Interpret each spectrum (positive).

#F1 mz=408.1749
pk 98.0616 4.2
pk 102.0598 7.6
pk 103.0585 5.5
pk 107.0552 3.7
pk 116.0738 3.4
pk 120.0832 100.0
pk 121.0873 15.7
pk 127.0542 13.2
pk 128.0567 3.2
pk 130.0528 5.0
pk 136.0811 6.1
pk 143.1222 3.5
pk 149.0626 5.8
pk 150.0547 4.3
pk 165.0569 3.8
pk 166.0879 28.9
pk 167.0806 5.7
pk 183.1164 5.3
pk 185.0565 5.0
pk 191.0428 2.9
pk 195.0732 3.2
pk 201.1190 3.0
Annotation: Tentative composition C19H26N3O7+. A better scan would help confirm this. Much of the strong signal is not assigned to this ion. Eluted at 1.1 min.

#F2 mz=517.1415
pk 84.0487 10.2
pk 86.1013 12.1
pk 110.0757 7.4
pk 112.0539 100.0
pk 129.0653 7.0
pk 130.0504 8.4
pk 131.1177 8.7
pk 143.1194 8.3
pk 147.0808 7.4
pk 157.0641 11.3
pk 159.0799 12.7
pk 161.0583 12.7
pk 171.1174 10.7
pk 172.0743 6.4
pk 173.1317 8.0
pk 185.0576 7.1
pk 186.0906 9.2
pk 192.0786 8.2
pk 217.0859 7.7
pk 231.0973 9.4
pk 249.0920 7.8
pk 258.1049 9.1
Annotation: Fragments with one fitting formula: 171.1174 C13H15+, 130.0504 C5H8NO3+. No formula scored well. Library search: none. Eluted at 1.4 min.

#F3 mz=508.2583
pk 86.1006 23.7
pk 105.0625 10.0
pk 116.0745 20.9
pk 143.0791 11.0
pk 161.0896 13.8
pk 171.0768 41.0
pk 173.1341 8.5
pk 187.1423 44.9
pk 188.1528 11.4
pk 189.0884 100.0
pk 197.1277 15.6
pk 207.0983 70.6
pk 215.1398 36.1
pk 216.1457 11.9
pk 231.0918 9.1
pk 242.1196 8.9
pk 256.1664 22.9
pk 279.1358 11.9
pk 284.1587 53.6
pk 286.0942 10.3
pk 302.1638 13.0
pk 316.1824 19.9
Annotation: Composition C20H38N5O10+; not identified further. (p = 0.91). Eluted at 1.5 min.
Peaks:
m/z 171.0768 C7H11N2O3+
m/z 197.1277 C8H15N5O+•
m/z 207.0983 C7H15N2O5+
m/z 215.1398 C10H19N2O3+
m/z 231.0918 C16H11N2+
m/z 256.1664 C12H22N3O3+
m/z 279.1358 C17H17N3O+•
m/z 302.1638 C17H22N2O3+•
m/z 316.1824 C9H26N5O7+
Structure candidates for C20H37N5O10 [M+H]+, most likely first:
CC(C)CC(NC(=O)C(NC(=O)C(CO)NC(=O)C(N)CO)C(C)O)C(=O)NC(C(=O)O)C(C)O 0.06
CC(C)C(NC(=O)C(N)C(C)O)C(=O)NC(C(=O)NC(CO)C(=O)NC(C(=O)O)C(C)O)C(C)O 0.04
CC(C)CC(NC(=O)C(N)C(C)O)C(=O)NC(CO)C(=O)NC(C(=O)NC(CO)C(=O)O)C(C)O (in silico) 0.04
other 0.86

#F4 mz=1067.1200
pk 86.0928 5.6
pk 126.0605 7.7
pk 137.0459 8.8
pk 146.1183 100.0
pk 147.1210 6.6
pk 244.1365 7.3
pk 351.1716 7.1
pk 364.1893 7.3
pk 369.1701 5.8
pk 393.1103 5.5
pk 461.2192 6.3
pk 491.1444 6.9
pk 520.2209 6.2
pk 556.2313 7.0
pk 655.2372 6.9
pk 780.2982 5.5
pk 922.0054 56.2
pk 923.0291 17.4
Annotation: Fragments with one fitting formula: 146.1183 C7H16NO2+, 137.0459 C5H5N4O+. No formula scored well. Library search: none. Eluted at 1.6 min.

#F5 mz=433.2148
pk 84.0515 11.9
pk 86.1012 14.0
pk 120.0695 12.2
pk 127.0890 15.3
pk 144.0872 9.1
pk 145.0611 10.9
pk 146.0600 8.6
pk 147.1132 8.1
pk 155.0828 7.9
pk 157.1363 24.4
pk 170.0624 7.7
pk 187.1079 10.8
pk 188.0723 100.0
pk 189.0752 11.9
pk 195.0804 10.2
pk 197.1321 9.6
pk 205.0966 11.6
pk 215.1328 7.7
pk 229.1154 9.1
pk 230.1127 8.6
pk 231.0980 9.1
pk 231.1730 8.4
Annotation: Fragments with one fitting formula: 147.1132 C6H15N2O2+, 145.0611 C5H9N2O3+. No formula scored well. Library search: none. Eluted at 2.3 min.

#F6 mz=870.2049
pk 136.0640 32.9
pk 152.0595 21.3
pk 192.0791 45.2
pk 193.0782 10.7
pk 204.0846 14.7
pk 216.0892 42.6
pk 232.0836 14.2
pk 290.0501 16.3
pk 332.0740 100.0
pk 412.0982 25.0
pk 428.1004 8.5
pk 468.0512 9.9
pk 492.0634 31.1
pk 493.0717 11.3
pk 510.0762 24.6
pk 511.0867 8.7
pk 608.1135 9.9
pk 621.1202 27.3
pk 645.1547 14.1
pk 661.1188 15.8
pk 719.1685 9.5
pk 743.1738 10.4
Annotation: Tentative composition C29H38N13O15P2+. Class: Pyrimidine nucleotides. (p = 0.59). Eluted at 2.5 min.
Peaks:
m/z 192.0791 C7H15NO3P+
Structure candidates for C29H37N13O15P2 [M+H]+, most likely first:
Nc1ccn(C2CC(O)C(COP(=O)(O)OC3CC(n4cnc5c(=O)[nH]c(N)nc54)OC3COP(=O)(O)OC3CC(n4cnc5c(N)ncnc54)OC3CO)O2)c(=O)n1 0.16
Nc1ccn(C2CC(OP(=O)(O)OCC3OC(n4cnc5c(N)ncnc54)CC3O)C(COP(=O)(O)OC3CC(n4cnc5c(=O)[nH]c(N)nc54)OC3CO)O2)c(=O)n1 0.13
Nc1ccn(C2CC(OP(=O)(O)OCC3OC(n4cnc5c(=O)[nH]c(N)nc54)CC3OP(=O)(O)OCC3OC(n4cnc5c(N)ncnc54)CC3O)C(CO)O2)c(=O)n1 0.12
Nc1ccn(C2CC(OP(=O)(O)OCC3OC(n4cnc5c(N)ncnc54)CC3OP(=O)(O)OCC3OC(n4cnc5c(=O)[nH]c(N)nc54)CC3O)C(CO)O2)c(=O)n1 0.08
Nc1ccn(C2CC(OP(=O)(O)OCC3OC(n4cnc5c(=O)[nH]c(N)nc54)CC3O)C(COP(=O)(O)OC3CC(n4cnc5c(N)ncnc54)OC3CO)O2)c(=O)n1 0.05
other 0.46

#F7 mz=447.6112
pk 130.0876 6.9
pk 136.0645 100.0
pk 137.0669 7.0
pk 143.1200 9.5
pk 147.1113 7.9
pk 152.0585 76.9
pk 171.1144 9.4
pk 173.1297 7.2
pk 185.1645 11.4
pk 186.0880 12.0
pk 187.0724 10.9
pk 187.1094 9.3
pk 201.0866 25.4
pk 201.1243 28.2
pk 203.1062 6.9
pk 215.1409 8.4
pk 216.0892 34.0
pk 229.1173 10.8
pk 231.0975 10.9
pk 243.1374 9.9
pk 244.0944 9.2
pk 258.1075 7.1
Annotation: No formula scored well. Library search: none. Eluted at 2.5 min.

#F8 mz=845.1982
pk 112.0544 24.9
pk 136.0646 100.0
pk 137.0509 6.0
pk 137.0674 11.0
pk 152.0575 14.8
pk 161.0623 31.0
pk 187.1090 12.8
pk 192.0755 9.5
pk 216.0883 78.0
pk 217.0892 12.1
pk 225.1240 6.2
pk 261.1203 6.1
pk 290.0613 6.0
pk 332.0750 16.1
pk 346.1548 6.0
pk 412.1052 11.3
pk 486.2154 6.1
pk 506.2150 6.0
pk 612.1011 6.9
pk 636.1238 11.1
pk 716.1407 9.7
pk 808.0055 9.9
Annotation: Tentative composition C29H39N10O16P2+. (p = 0.61). Eluted at 2.6 min.
Peaks:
m/z 152.0575 C5H6N5O+
m/z 187.1090 C8H15N2O3+
m/z 225.1240 C11H17N2O3+
Structure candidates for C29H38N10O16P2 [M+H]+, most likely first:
CC1C(=O)NC(=O)N2C3CC(OP(=O)(O)OCC4OC(n5ccc(N)nc5=O)CC4O)C(O3)C(OP(=O)(O)OC3CC(n4cnc5c(N)ncnc54)OC3CO)C12 0.23
Cc1cn(C2CC(OP(=O)(O)OCC3OC(n4cnc5c(N)ncnc54)CC3O)C(COP(=O)(O)OC3CC(n4ccc(N)nc4=O)OC3CO)O2)c(=O)[nH]c1=O 0.06
Cc1cn(C2CC(C(OP(=O)(O)O)C3OC(n4cnc5c(N)ncnc54)CC3O)C(COP(=O)(O)OC3CC(n4ccc(N)nc4=O)OC3CO)O2)c(=O)[nH]c1=O 0.05
other 0.66

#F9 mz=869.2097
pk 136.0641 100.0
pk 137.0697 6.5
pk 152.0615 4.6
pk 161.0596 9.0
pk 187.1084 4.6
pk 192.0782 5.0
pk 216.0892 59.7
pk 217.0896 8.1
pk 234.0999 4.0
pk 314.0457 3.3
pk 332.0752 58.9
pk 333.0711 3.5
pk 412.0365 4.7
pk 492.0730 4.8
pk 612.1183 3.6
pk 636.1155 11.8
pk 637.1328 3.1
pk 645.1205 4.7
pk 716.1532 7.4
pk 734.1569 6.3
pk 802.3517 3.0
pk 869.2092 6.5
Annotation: Tentative composition C30H39N12O15P2+. Class: Pyrimidine nucleotides. (p = 0.59). Eluted at 2.6 min.
Peaks:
m/z 187.1084 C8H15N2O3+
m/z 869.2092 C30H39N12O15P2+ (precursor)
Structure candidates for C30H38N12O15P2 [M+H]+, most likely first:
Cc1cn(C2CC(OP(=O)(O)OCC3OC(n4cnc5cnc(N)nc54)CC3OP(=O)(O)OCC3OC(n4cnc5c(N)ncnc54)CC3O)C(CO)O2)c(=O)[nH]c1=O 0.20
Cc1cn(C2CC(O)C(COP(=O)(O)OC3CC(n4cnc5c(=O)[nH]c(N)nc54)OC3COP(=O)(O)OC3CC(n4cnc5c(N)ncnc54)OC3C)O2)c(=O)[nH]c1=O 0.10
Cc1cn(C2CC(OP(=O)(O)OCC3OC(n4cnc5c(N)ncnc54)CC3OP(=O)(O)OCC3OC(n4cnc5c(N)ncnc54)CC3O)C(CO)O2)c(=O)[nH]c1=O 0.10
Cc1cn(C2CC(O)C(COP(=O)(O)OC3CC(n4cnc5c(N)ncnc54)OC3COP(=O)(O)OC3CC(n4cnc5c(N)ncnc54)OC3CO)O2)c(=O)[nH]c1=O 0.09
other 0.51

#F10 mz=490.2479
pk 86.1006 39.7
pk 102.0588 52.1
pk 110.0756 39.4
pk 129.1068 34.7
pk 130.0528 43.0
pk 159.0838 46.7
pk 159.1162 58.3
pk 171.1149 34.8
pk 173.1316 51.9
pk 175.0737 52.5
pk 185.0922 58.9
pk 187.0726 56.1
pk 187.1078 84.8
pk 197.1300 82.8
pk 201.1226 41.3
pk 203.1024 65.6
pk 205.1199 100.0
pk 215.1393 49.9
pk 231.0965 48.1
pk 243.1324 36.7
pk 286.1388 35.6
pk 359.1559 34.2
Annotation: No formula scored well. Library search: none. Eluted at 2.8 min.

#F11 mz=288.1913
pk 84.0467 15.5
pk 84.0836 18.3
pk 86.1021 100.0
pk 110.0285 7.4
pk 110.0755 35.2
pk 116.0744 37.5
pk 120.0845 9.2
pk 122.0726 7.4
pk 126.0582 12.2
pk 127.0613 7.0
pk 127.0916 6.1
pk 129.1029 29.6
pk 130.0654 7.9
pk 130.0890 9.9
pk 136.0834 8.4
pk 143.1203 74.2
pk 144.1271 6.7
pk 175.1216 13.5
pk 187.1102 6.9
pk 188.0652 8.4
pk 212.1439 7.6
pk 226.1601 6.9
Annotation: Fragments with one fitting formula: 129.1029 C6H13N2O+. No formula scored well. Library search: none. Eluted at 2.8 min.

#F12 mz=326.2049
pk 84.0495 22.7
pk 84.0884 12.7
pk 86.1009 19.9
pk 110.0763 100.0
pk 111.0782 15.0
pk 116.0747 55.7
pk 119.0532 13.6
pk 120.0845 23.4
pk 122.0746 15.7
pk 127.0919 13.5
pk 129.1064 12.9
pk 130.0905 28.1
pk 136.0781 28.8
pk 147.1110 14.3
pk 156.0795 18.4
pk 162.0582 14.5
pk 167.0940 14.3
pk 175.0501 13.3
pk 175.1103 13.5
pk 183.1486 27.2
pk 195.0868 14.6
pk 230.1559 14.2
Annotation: Tentative composition C16H28N3O4+. This spectrum alone may not be enough to confirm it. Much of the strong signal is not assigned to this ion. Eluted at 2.8 min.

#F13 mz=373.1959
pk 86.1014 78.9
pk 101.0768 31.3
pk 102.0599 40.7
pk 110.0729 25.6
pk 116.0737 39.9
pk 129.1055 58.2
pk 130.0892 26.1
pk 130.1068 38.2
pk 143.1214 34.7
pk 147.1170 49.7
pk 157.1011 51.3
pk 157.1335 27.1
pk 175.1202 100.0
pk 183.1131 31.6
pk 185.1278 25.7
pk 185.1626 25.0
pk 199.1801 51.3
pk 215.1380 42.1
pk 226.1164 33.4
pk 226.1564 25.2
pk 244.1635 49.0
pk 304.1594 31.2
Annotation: Fragments with one fitting formula: 157.1011 C12H13+, 147.1170 C11H15+. No formula scored well. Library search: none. Eluted at 3.0 min.

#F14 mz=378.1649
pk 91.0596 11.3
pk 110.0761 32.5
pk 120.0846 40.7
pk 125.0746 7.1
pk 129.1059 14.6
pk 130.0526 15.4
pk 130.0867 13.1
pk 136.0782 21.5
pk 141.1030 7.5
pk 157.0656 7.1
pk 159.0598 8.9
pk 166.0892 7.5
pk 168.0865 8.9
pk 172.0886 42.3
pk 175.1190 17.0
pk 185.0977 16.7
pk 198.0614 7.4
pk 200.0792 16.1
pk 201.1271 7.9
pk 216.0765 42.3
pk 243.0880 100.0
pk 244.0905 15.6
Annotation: Fragments with one fitting formula: 141.1030 C7H13N2O+, 130.0867 C6H12NO2+. No formula scored well. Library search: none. Eluted at 3.2 min.

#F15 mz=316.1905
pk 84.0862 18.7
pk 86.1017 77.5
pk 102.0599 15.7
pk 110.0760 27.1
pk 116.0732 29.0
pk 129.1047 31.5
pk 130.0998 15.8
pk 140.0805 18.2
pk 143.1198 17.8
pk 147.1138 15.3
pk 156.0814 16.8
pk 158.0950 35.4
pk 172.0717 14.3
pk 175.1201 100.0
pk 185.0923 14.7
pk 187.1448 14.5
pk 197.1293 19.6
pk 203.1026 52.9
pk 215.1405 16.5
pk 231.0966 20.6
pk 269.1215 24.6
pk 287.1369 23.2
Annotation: Fragments with one fitting formula: 156.0814 C11H10N+. No formula scored well. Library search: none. Eluted at 3.2 min.

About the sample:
Organism: Mus musculus
Mass spectrometer: maXis 4G
Preparation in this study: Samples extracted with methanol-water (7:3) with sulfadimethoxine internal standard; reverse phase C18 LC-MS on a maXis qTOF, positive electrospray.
Extract: methanol-water (7:3)
Material: jejunum
Treatment: taurocholic acid gavage
Dataset: Bile acids gavage experiment
Accession: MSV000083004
